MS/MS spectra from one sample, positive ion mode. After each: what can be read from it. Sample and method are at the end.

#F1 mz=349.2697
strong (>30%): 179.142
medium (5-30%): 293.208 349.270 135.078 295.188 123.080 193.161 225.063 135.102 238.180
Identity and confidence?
Precursor loses C4H8 to 293.208. Small ions: 135.102 C6H15O3+. Observed at 698 s.

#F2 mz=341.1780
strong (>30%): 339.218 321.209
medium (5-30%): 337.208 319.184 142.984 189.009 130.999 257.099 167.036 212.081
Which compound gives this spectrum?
Unassigned. Observed at 704 s.

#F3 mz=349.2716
strong (>30%): 179.143 [C12H19O+ (loss of C10H18O2)] 349.269
medium (5-30%): 123.080 [C8H11O+] 293.206 149.133 [C11H17+] 331.257 124.082 180.142 193.161 125.111
Annotation?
Tentative composition C22H37O3+. Observed at 864 s.
Possible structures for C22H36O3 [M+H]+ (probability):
- CCCC=Cc1oc(CCCCCCCCCCC(=O)O)c(C)c1C (0.20)
- 12,15-Epoxy-13,14-dimethyleicosa-10,12,14-trienoic acid, CCCCCc1oc(C=CCCCCCCCCC(=O)O)c(C)c1C (0.14)
- none of these (0.66)

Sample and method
Organism or sample type: Homo sapiens
Mass spectrometer: maXis
Method: aqueous extract, maXis
Material: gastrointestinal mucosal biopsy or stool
Study: Human dataset
